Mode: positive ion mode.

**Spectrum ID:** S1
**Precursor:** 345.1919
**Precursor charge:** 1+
135.117,1.00 (C10H15+)
217.143,0.71 (C11H21O4+)
111.044,0.69 (C6H7O2+)
153.127,0.62 (C10H17O+)
83.049,0.51 (C5H7O+)
81.034,0.44 (C5H5O+)
129.055,0.39 (C6H9O3+)
327.181,0.31
107.085,0.27 (C8H11+)
97.065,0.27 (C6H9O+)
345.195,0.25
93.070,0.25 (C7H9+)
95.086,0.19 (C7H11+)
313.107,0.19
Annotation: Likely formula C17H28O7 ([M+H]+, ion C17H29O7+). tR 3.6 min.
Possible structures for C17H28O7 [M+H]+ (probability): O=C(O)CCCCCCCCCC(=O)OC1COC2C(O)COC12 (in silico) (0.13); something else (0.87)

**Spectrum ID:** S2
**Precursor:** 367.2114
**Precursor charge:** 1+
99.044,1.00 (C5H7O2+)
367.210,0.89 (precursor)
117.091,0.88 (C6H13O2+)
109.065,0.53 (C7H9O+)
99.080,0.35 (C6H11O+)
165.091,0.35 (C10H13O2+)
123.080,0.30
93.070,0.24 (C7H9+)
137.096,0.22 (C9H13O+)
125.060,0.22 (C7H9O2+)
107.085,0.20 (C8H11+)
175.133,0.19 (C9H19O3+)
95.049,0.19 (C6H7O+)
349.201,0.18 (C20H29O5+ (loss of H2O))
Annotation: Ion formula C20H31O6+; adduct and structure open. A better scan would help confirm this. tR 3.7 min.

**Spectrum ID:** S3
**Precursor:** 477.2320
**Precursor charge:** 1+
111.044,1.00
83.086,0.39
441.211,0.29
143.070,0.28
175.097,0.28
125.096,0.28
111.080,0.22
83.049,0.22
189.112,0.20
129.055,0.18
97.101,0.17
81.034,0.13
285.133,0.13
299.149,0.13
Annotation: Mass differences fit 2 H2O to 441.211. Ranked ion formulas (unconfirmed): C22H37O11+, score 0.71. Top candidate: [M+H]+ of C22H36O11. Assuming C22H37O11+: fragment formulas: 441.211 C22H33O9+, 299.149 C15H23O6+, 285.133 C14H21O6+, 189.112 C9H17O4+, 175.097 C8H15O4+, 143.070 C7H11O3+, 129.055 C6H9O3+, 111.080 C7H11O+, 111.044 C6H7O2+, 97.101 C7H13+, 83.086 C6H11+, 83.049 C5H7O+, 81.034 C5H5O+. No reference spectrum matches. tR 3.7 min.

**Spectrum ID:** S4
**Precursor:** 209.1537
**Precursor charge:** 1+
151.112,1.00 (C10H15O+ (loss of C3H6O))
123.080,0.75
149.060,0.66
209.153,0.63 (precursor)
107.086,0.55 (C8H11+)
93.070,0.54 (C7H9+)
121.065,0.50 (C8H9O+ (loss of C5H12O))
133.101,0.45 (C10H13+ (loss of C3H8O2))
95.086,0.44 (C7H11+)
121.101,0.38
191.143,0.37 (C13H19O+ (loss of H2O))
135.080,0.35
177.055,0.33
106.041,0.33 (C7H6O+•)
Annotation: Likely formula C13H20O2 ([M+H]+, ion C13H21O2+). tR 3.7 min.

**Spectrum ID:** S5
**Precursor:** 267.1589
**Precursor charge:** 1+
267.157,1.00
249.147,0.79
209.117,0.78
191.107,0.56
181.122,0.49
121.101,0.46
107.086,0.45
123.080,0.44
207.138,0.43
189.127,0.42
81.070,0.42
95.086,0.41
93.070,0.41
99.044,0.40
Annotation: Mass differences fit H2O to 249.147, C2H4O2 to 207.138. Small ions: 107.086 C8H11+, 99.044 C5H7O2+, 95.086 C7H11+, 93.070 C7H9+, 81.070 C6H9+. Formula: undetermined. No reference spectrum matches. tR 3.8 min.

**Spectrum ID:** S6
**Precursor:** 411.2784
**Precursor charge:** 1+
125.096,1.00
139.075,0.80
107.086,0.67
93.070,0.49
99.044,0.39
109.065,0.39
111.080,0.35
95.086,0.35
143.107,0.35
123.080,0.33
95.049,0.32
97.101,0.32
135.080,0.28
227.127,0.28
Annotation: Small ions: 143.107 C8H15O2+, 111.080 C7H11O+, 109.065 C7H9O+, 107.086 C8H11+, 99.044 C5H7O2+, 97.101 C7H13+, 95.086 C7H11+, 95.049 C6H7O+, 93.070 C7H9+. Formula: undetermined. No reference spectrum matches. tR 3.8 min.

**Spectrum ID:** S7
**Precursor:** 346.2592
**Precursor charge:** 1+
125.096,1.00
311.221,0.56 (C18H31O4+ (loss of H2O + NH3))
293.211,0.49 (C18H29O3+ (loss of 2 H2O + NH3))
275.201,0.32 (C18H27O2+ (loss of H9NO3))
155.106,0.31 (C9H15O2+)
127.112,0.31 (C8H15O+)
189.127,0.20 (C13H17O+)
123.080,0.18
99.044,0.17 (C5H7O2+)
193.159,0.16
165.127,0.16 (C11H17O+)
85.028,0.13 (C4H5O2+)
107.086,0.13 (C8H11+)
109.101,0.12 (C8H13+)
Annotation: Likely formula C18H32O5 ([M+NH4]+, ion C18H36NO5+). tR 3.8 min.

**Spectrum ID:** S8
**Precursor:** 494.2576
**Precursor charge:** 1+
111.044,1.00 (C6H7O2+)
441.211,0.49 (C22H33O9+ (loss of 2 H2O + NH3))
143.070,0.37 (C7H11O3+)
299.149,0.35 (C15H23O6+)
125.096,0.30
189.112,0.30 (C9H17O4+)
83.049,0.26 (C5H7O+)
459.220,0.25
129.055,0.23 (C6H9O3+)
134.071,0.20
97.101,0.19 (C7H13+)
81.033,0.13 (C5H5O+)
313.164,0.13 (C16H25O6+)
317.159,0.11 (C15H25O7+)
Annotation: Tentative composition C22H40NO11+. tR 3.8 min.

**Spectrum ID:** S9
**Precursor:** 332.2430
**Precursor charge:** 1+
109.101,1.00 (C8H13+)
125.060,0.76 (C7H9O2+)
251.164,0.74 (C15H23O3+ (loss of C2H11NO2))
133.101,0.67 (C10H13+)
233.154,0.63 (C15H21O2+ (loss of C2H13NO3))
97.065,0.63 (C6H9O+)
123.080,0.62
212.079,0.59
173.117,0.59 (C9H17O3+)
91.054,0.56 (C7H7+)
81.070,0.53 (C6H9+)
151.112,0.49 (C10H15O+)
99.044,0.48 (C5H7O2+)
239.067,0.47
Annotation: Tentative composition C17H34NO5+. A better scan would help confirm this. tR 3.9 min.

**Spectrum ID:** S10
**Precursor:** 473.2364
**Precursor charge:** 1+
111.044,1.00 (C6H7O2+)
83.086,0.38 (C6H11+)
125.096,0.28
97.101,0.25 (C7H13+)
83.049,0.21 (C5H7O+)
175.097,0.21 (C8H15O4+)
189.112,0.18 (C9H17O4+)
111.080,0.17 (C7H11O+)
455.227,0.12 (C23H35O9+ (loss of H2O))
81.034,0.11 (C5H5O+)
157.086,0.08 (C8H13O3+)
107.086,0.08 (C8H11+)
473.238,0.07 (precursor)
139.075,0.06 (C8H11O2+)
Annotation: Tentative composition C23H37O10+. tR 3.9 min.
Possible structures for C23H36O10 [M+H]+ (probability): O=C(O)CCCCCCCC(=O)OC1COC2C(OC(=O)CCCCCCC(=O)O)COC12 (in silico) (0.13); something else (0.87)

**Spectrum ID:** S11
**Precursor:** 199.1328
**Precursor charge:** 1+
157.101,1.00
143.086,0.50
135.117,0.48 (C10H15+ (loss of CH2O2 + H2O))
107.086,0.43 (C8H11+ (loss of C3H8O3))
171.117,0.42
93.070,0.41 (C7H9+)
97.065,0.40 (C6H9O+)
199.132,0.32 (precursor)
95.086,0.29 (C7H11+)
83.085,0.25 (C6H11+)
140.047,0.25
125.060,0.24 (C7H9O2+ (loss of C4H10O))
95.049,0.23 (C6H7O+)
79.054,0.22 (C6H7+)
Annotation: Likely formula C11H18O3 ([M+H]+, ion C11H19O3+). tR 3.9 min.

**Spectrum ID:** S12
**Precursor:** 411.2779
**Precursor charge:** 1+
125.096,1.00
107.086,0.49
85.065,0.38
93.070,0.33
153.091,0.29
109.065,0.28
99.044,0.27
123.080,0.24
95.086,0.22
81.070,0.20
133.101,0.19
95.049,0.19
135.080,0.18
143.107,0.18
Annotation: Small ions: 153.091 C9H13O2+, 143.107 C8H15O2+, 133.101 C10H13+, 109.065 C7H9O+, 107.086 C8H11+, 99.044 C5H7O2+, 95.086 C7H11+, 95.049 C6H7O+, 93.070 C7H9+, 85.065 C5H9O+, 81.070 C6H9+. Formula: undetermined. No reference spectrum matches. tR 4.0 min.

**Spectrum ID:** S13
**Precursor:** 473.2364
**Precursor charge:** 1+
111.044,1.00 (C6H7O2+)
83.086,0.49 (C6H11+)
125.096,0.32
97.101,0.29 (C7H13+)
175.096,0.23 (C8H15O4+)
189.112,0.22 (C9H17O4+)
111.080,0.19 (C7H11O+)
83.049,0.17 (C5H7O+)
455.228,0.15 (C23H35O9+ (loss of H2O))
157.086,0.10 (C8H13O3+)
107.086,0.09 (C8H11+)
473.241,0.07 (precursor)
139.075,0.07 (C8H11O2+)
263.128,0.06 (C15H19O4+)
Annotation: Tentative composition C23H37O10+. tR 4.0 min.
Possible structures for C23H36O10 [M+H]+ (probability): O=C(O)CCCCCCCC(=O)OC1COC2C(OC(=O)CCCCCCC(=O)O)COC12 (in silico) (0.13); something else (0.87)

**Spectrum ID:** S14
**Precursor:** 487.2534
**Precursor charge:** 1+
111.044,1.00 (C6H7O2+)
325.143,0.45
125.096,0.35
97.101,0.32 (C7H13+)
189.112,0.23 (C9H17O4+)
83.049,0.23 (C5H7O+)
107.049,0.14 (C7H7O+)
133.065,0.12 (C9H9O+)
177.054,0.12 (C10H9O3+)
83.086,0.11 (C6H11+)
107.085,0.10 (C8H11+)
178.062,0.09
487.251,0.08 (precursor)
153.055,0.08 (C8H9O3+)
Annotation: Tentative composition C24H39O10+. tR 4.0 min.
Possible structures for C24H38O10 [M+H]+ (probability): O=C(O)CCCCCCCC(=O)OC1COC2C(OC(=O)CCCCCCCC(=O)O)COC12 (in silico) (0.18); something else (0.82)

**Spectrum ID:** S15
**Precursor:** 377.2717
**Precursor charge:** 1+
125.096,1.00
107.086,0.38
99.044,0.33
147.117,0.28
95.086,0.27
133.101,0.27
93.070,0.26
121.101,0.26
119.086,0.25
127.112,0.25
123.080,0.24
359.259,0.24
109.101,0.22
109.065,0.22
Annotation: Ranked ion formulas (unconfirmed): C20H41O4S+, score 0.88. Top candidate: [M+H]+ of C20H40O4S. Assuming C20H41O4S+: fragments: 147.117 C11H15+, 133.101 C10H13+, 127.112 C8H15O+, 119.086 C9H11+, 109.101 C8H13+, 109.065 C7H9O+, 107.086 C8H11+, 99.044 C5H7O2+, 95.086 C7H11+, 93.070 C7H9+. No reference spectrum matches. tR 4.1 min.

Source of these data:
Organism listed for the study: Homo sapiens
Mass spectrometer: Q Exactive
Sample: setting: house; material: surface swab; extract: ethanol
Title: Homechem LCMS data
